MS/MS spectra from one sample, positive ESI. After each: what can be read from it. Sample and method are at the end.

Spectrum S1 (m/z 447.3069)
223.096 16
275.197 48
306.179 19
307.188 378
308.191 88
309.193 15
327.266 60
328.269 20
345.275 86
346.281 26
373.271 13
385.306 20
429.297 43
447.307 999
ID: Mass differences fit H2O to 429.297. Formula candidates: C22H43N2O7+, score 0.17. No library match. It comes off at 11.0 min.

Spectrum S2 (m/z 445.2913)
163.037 121 C7H8NaO3+
221.079 33 C10H14NaO4+
304.165 26
305.172 701 C16H26NaO4+
306.176 111
307.183 23
427.280 79 C25H40NaO4+ (H2O lost)
428.284 32
445.292 999 C25H42NaO5+ precursor
ID: Ion formula probably C25H42NaO5+. It comes off at 11.1 min.

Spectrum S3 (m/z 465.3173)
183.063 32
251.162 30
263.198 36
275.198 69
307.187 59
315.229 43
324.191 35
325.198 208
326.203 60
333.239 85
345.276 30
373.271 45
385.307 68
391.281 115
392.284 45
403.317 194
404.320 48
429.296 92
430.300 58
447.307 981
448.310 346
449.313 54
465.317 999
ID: Mass differences fit H2O to 447.307. Formula candidates: C22H45N2O8+, score 0.21. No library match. It comes off at 11.2 min.

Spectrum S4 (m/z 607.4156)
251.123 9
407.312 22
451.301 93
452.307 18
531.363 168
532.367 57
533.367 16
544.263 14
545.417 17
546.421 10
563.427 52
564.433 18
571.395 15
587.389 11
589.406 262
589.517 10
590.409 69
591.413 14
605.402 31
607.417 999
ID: Mass differences fit H2O to 589.406, CO2 to 563.427. Formula candidates: C30H59N2O10+, score 0.19. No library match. It comes off at 11.4 min.

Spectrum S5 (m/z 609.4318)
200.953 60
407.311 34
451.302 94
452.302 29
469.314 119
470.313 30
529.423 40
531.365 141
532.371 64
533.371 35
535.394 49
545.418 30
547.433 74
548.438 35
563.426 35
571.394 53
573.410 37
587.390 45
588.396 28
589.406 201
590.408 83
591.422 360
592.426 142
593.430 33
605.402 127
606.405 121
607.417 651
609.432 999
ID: Mass differences fit H2O to 591.422. Formula candidates: C42H57O3+, score 0.72. If right, neutral C42H56O3, [M+H]+. Assuming C42H57O3+: peaks explained: 591.422 C42H55O2+, 573.410 C42H53O+, 563.426 C41H55O+, 547.433 C41H55+, 545.418 C41H53+, 535.394 C39H51O+, 531.365 C39H47O+, 469.314 C33H41O2+, 451.302 C33H39O+. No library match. It comes off at 11.6 min.

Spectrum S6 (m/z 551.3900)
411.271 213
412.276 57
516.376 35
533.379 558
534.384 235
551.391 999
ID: Mass differences fit H2O to 533.379. Formula candidates: C39H51O2+, score 0.43; C27H55N2O9+, score 0.16. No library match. It comes off at 11.7 min.

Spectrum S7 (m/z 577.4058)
437.286 82 C25H41O6+
438.290 48
451.302 31 C26H43O6+
515.406 81 C33H55O4+ (CH2O3 lost)
516.407 34
533.416 104 C33H57O5+ (CO2 lost)
534.417 40
559.395 667 C34H55O6+ (H2O lost)
560.399 215
561.404 38
574.146 27
575.145 31
577.406 999 C34H57O7+ precursor
ID: Ion formula probably C34H57O7+. This ion alone may not settle the call. It comes off at 12.4 min.

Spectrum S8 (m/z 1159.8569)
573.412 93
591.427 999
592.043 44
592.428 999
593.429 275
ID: The ion is C66H120NaO14+. This ion alone may not settle the call. Much of the strong signal is not assigned to this ion. It comes off at 12.8 min.

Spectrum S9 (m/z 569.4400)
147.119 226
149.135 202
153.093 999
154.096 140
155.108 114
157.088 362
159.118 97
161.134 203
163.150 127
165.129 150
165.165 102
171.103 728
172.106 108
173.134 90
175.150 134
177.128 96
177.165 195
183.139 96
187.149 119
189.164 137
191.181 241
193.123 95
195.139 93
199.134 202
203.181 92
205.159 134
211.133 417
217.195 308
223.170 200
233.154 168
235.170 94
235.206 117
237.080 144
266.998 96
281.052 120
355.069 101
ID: Formula candidates: C33H61O7+, score 0.62. If right, neutral C33H60O7, [M+H]+. Assuming C33H61O7+: fragments: 235.206 C16H27O+, 235.170 C15H23O2+, 233.154 C15H21O2+, 223.170 C14H23O2+, 217.195 C16H25+, 211.133 C12H19O3+, 205.159 C14H21O+, 203.181 C15H23+, 199.134 C11H19O3+, 195.139 C12H19O2+, 193.123 C12H17O2+, 191.181 C14H23+, 189.164 C14H21+, 187.149 C14H19+, 183.139 C11H19O2+, 177.165 C13H21+, 177.128 C12H17O+, 175.150 C13H19+, 173.134 C13H17+, 171.103 C9H15O3+, 165.165 C12H21+, 165.129 C11H17O+, 163.150 C12H19+, 161.134 C12H17+, 159.118 C12H15+, 157.088 C8H13O3+, 155.108 C9H15O2+, 153.093 C9H13O2+, 149.135 C11H17+, 147.119 C11H15+. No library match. It comes off at 12.8 min.

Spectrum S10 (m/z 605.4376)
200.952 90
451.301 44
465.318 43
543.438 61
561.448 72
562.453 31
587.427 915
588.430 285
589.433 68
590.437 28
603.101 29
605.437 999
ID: Mass differences fit H2O to 587.427. Formula candidates: C31H61N2O9+, score 0.44. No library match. It comes off at 13.0 min.

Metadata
Species: Streptomyces
Mass spectrometer: Bruker maXis ESI Quadrupole TOF
Study design: Extracts of many Streptomyces strains, mostly insect-associated, were profiled by untargeted LC-MS metabolomics to compare chemical diversity. Each run is a different strain grown on agar, so the design is a strain survey without defined replicate groups.
This injection: extract: methanol, solid phase extraction; medium: YPM agar; material: agar culture extract
Accession: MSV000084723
